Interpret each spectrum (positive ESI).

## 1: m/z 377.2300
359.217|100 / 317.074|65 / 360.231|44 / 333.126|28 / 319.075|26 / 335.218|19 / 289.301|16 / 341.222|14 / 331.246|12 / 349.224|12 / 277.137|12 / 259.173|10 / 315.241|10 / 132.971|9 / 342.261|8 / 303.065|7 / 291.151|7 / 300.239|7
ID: Ion formula probably C20H34NaO5+. Much of the strong signal is not assigned to this ion. Elutes at 80 s.

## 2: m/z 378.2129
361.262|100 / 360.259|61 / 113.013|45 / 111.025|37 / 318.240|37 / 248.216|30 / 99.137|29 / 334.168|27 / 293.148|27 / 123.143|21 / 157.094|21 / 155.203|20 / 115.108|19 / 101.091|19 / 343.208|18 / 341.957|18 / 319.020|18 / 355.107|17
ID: Ion formula probably C17H32NO8+. This scan alone may not settle the call. Much of the strong signal is not assigned to this ion. Elutes at 91 s.

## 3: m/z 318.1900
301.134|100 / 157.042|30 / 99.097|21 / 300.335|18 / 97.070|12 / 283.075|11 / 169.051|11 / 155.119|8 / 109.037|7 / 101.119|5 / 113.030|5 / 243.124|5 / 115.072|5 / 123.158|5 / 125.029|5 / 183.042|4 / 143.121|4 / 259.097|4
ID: Composition C15H28NO6+; not identified further. This scan alone may not settle the call. Much of the strong signal is not assigned to this ion. Elutes at 93 s.

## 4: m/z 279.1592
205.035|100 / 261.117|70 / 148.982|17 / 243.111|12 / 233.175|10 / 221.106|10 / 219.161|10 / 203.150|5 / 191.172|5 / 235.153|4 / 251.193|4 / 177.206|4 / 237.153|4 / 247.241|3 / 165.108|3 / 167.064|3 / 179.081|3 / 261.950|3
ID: Composition C16H23O4+; not identified further. This scan alone may not settle the call. Much of the strong signal is not assigned to this ion. Elutes at 95 s.

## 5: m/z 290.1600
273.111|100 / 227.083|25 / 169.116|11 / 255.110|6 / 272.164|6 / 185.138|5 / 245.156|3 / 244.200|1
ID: Composition C13H24NO6+; not identified further. This scan alone may not settle the call. Much of the strong signal is not assigned to this ion. Elutes at 98 s.

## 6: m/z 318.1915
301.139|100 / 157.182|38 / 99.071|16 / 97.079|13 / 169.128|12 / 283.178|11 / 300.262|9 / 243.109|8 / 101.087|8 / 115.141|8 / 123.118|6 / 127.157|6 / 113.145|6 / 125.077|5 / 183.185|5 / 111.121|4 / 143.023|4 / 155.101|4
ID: Composition C15H28NO6+; not identified further. This scan alone may not settle the call. Much of the strong signal is not assigned to this ion. Elutes at 118 s.

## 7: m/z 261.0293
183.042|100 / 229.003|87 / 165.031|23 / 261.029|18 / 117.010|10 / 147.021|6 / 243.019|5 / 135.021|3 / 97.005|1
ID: Reads as metal adduct ion. Confidence 0.72. Elutes at 137 s.

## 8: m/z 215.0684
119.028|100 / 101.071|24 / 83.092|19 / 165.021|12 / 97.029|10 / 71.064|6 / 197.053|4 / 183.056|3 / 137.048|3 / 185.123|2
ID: Ion formula probably C11H12NaO3+. This scan alone may not settle the call. Much of the strong signal is not assigned to this ion. Elutes at 138 s.

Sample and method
MS platform: LTQ Velos ETD
Run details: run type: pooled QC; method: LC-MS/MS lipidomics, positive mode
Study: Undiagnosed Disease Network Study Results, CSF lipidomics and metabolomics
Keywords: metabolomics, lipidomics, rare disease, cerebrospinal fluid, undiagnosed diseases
